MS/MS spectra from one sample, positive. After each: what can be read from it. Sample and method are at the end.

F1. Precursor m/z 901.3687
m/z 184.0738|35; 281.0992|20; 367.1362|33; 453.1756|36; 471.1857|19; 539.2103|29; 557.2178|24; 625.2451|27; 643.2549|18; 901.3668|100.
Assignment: No confident formula. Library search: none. Observed at 13.4 min.

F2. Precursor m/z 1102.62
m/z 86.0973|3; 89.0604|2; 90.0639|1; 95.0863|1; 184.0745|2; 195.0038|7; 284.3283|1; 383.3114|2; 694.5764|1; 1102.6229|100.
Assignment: Low-mass fragments fit 95.0863 C7H11+, 89.0604 C4H9O2+, 86.0973 C5H12N+. No confident formula. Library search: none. Observed at 13.4 min.

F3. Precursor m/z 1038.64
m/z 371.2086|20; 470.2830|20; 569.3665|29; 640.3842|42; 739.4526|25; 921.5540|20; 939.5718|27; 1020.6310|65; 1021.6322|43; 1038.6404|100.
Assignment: No confident formula. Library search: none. Observed at 13.4 min.

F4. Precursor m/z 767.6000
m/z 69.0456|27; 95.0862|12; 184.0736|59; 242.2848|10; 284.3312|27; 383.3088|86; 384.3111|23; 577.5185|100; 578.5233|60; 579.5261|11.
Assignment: Low-mass fragments fit 95.0862 C7H11+, 69.0456 C3H5N2+. No confident formula. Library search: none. Observed at 13.4 min.

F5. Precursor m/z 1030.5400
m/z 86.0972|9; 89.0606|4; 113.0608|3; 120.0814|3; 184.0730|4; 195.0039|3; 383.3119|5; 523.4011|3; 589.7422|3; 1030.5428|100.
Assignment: Low-mass fragments fit 89.0606 C4H9O2+, 86.0972 C5H12N+. No confident formula. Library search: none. Observed at 13.5 min.

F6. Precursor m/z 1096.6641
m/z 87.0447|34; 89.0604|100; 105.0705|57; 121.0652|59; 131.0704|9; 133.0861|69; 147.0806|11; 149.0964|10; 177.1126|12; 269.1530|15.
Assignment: Low-mass fragments fit 133.0861 C6H13O3+, 121.0652 C8H9O+, 89.0604 C4H9O2+. No confident formula. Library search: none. Observed at 13.6 min.

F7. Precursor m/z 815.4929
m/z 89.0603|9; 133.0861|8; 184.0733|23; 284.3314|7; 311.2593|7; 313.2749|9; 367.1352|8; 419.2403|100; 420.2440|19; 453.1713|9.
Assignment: Low-mass fragments fit 133.0861 C6H13O3+, 89.0603 C4H9O2+. No confident formula. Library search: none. Observed at 13.6 min.

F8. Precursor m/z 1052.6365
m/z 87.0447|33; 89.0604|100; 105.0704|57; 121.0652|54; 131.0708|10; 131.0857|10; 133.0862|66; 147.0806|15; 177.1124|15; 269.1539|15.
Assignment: Low-mass fragments fit 133.0862 C6H13O3+, 105.0704 C8H9+, 89.0604 C4H9O2+. No confident formula. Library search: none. Observed at 13.6 min.

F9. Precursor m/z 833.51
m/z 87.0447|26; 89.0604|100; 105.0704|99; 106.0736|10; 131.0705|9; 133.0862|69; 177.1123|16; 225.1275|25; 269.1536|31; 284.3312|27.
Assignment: Ion formula probably C42H74NO15+. The selected precursor is its M+1 isotope peak. Observed at 13.6 min.

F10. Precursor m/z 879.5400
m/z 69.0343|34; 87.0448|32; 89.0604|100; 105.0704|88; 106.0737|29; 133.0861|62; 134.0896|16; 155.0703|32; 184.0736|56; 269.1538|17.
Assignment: Low-mass fragments fit 133.0861 C6H13O3+, 105.0704 C8H9+, 89.0604 C4H9O2+. No confident formula. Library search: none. Observed at 13.6 min.

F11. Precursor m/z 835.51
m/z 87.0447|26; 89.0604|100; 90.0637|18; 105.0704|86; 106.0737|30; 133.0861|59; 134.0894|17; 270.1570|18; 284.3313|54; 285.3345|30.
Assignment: Low-mass fragments fit 133.0861 C6H13O3+, 105.0704 C8H9+, 89.0604 C4H9O2+. No confident formula. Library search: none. Observed at 13.7 min.

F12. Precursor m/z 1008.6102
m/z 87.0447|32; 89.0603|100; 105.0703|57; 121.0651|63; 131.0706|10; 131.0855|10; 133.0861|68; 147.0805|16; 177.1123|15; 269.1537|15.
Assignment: Low-mass fragments fit 133.0861 C6H13O3+, 121.0651 C8H9O+, 89.0603 C4H9O2+. No confident formula. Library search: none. Observed at 13.7 min.

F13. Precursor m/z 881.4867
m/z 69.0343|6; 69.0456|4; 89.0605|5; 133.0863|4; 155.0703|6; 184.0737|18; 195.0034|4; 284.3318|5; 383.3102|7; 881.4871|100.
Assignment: Low-mass fragments fit 89.0605 C4H9O2+, 69.0456 C3H5N2+, 69.0343 C4H5O+. No confident formula. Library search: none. Observed at 13.7 min.

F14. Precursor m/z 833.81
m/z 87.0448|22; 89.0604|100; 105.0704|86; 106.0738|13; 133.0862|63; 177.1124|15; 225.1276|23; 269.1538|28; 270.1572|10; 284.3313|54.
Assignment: Low-mass fragments fit 133.0862 C6H13O3+, 105.0704 C8H9+, 89.0604 C4H9O2+. No confident formula. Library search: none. Observed at 13.7 min.

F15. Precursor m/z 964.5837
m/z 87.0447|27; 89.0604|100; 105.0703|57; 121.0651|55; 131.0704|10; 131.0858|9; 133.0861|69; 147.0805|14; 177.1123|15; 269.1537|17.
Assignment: Low-mass fragments fit 133.0861 C6H13O3+, 105.0703 C8H9+, 89.0604 C4H9O2+. No confident formula. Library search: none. Observed at 13.7 min.

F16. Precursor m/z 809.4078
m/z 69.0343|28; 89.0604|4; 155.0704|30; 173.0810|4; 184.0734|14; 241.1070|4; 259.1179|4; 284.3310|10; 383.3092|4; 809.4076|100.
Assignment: Low-mass fragments fit 89.0604 C4H9O2+, 69.0343 C4H5O+. No confident formula. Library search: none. Observed at 13.7 min.

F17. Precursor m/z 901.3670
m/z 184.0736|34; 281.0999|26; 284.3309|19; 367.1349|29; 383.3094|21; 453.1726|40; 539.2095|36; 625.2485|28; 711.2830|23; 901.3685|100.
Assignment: No confident formula. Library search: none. Observed at 13.8 min.

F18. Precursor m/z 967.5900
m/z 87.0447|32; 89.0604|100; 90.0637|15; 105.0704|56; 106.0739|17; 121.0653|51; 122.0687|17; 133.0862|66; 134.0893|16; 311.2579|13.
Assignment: Low-mass fragments fit 133.0862 C6H13O3+, 105.0704 C8H9+, 89.0604 C4H9O2+. No confident formula. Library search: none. Observed at 13.8 min.

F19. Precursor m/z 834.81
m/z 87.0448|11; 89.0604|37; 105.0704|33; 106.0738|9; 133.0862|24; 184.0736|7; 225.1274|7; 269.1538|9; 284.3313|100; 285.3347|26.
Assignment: Low-mass fragments fit 133.0862 C6H13O3+, 105.0704 C8H9+, 89.0604 C4H9O2+. No confident formula. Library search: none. Observed at 13.8 min.

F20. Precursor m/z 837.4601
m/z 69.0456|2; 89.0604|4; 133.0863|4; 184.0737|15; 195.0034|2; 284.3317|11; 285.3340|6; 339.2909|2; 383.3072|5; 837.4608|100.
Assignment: Low-mass fragments fit 133.0863 C6H13O3+, 89.0604 C4H9O2+, 69.0456 C3H5N2+. No confident formula. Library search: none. Observed at 13.8 min.

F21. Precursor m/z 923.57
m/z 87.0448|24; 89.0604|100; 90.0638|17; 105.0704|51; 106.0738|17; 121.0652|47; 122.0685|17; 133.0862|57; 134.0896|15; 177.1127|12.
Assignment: Low-mass fragments fit 133.0862 C6H13O3+, 105.0704 C8H9+, 89.0604 C4H9O2+. No confident formula. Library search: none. Observed at 13.8 min.

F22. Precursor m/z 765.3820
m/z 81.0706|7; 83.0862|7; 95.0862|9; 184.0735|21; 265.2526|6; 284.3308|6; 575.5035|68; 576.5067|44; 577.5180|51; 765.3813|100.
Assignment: Low-mass fragments fit 95.0862 C7H11+, 83.0862 C6H11+, 81.0706 C6H9+. No confident formula. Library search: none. Observed at 13.8 min.

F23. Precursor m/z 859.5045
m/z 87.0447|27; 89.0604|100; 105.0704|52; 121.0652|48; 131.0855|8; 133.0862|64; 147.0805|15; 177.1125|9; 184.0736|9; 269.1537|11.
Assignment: Low-mass fragments fit 133.0862 C6H13O3+, 105.0704 C8H9+, 89.0604 C4H9O2+. No confident formula. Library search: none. Observed at 13.8 min.

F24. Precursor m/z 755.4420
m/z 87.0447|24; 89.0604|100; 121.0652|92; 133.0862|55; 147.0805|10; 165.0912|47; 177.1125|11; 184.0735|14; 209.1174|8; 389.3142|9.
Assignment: Low-mass fragments fit 133.0862 C6H13O3+, 121.0652 C8H9O+, 89.0604 C4H9O2+. No confident formula. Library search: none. Observed at 13.9 min.

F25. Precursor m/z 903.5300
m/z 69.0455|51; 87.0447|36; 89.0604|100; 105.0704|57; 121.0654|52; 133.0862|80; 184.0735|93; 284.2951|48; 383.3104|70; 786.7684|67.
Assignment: Low-mass fragments fit 133.0862 C6H13O3+, 105.0704 C8H9+, 89.0604 C4H9O2+. No confident formula. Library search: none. Observed at 13.9 min.

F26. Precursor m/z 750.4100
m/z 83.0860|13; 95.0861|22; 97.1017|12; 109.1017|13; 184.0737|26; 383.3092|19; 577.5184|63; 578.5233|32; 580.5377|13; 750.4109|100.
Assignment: Low-mass fragments fit 109.1017 C8H13+, 95.0861 C7H11+, 83.0860 C6H11+. No confident formula. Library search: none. Observed at 13.9 min.

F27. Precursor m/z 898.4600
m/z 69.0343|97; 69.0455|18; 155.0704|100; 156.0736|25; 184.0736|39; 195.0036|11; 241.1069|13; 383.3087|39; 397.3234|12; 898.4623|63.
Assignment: Low-mass fragments fit 69.0455 C3H5N2+, 69.0343 C4H5O+. No confident formula. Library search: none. Observed at 13.9 min.

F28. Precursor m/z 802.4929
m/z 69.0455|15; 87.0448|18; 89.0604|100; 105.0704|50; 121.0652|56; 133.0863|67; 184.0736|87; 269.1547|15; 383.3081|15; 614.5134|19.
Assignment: Low-mass fragments fit 133.0863 C6H13O3+, 121.0652 C8H9O+, 89.0604 C4H9O2+. No confident formula. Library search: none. Observed at 14.0 min.

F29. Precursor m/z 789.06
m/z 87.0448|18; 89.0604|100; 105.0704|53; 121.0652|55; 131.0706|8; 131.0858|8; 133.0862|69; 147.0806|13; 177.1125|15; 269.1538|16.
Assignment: Low-mass fragments fit 133.0862 C6H13O3+, 121.0652 C8H9O+, 89.0604 C4H9O2+. No confident formula. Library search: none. Observed at 14.0 min.

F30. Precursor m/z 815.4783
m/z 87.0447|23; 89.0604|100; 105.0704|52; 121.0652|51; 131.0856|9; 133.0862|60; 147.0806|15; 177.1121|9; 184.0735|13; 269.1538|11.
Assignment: Low-mass fragments fit 133.0862 C6H13O3+, 105.0704 C8H9+, 89.0604 C4H9O2+. No confident formula. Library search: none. Observed at 14.0 min.

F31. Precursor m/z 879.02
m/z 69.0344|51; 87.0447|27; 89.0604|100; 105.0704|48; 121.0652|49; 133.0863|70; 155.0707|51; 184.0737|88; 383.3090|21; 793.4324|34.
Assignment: Low-mass fragments fit 155.0707 C8H11O3+, 133.0863 C6H13O3+, 89.0604 C4H9O2+. No confident formula. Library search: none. Observed at 14.0 min.

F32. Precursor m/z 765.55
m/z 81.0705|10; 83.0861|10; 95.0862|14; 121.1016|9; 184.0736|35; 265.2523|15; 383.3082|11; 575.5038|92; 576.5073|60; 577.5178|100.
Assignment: Low-mass fragments fit 95.0862 C7H11+, 83.0861 C6H11+, 81.0705 C6H9+. No confident formula. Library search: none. Observed at 14.0 min.

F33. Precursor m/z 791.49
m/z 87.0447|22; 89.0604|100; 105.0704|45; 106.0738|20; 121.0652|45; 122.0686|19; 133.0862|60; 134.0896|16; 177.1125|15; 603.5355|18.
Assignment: Low-mass fragments fit 133.0862 C6H13O3+, 105.0704 C8H9+, 89.0604 C4H9O2+. No confident formula. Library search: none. Observed at 14.1 min.

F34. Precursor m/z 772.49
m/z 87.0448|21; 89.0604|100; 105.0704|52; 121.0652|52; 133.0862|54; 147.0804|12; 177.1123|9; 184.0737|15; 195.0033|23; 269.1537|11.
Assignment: Low-mass fragments fit 133.0862 C6H13O3+, 105.0704 C8H9+, 89.0604 C4H9O2+. No confident formula. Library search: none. Observed at 14.1 min.

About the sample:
Organism or sample type: Nostoc punctiforme
Mass spectrometer: Q Exactive
Study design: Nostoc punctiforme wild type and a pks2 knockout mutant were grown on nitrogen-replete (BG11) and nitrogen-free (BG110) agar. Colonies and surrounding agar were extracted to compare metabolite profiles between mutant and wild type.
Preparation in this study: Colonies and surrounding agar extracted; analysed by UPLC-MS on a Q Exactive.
Genotype: pks2 knockout
Strain: ATCC 29133 (PCC 73102)
Dataset: Nostoc punctiforme ATCC 29133
Accession: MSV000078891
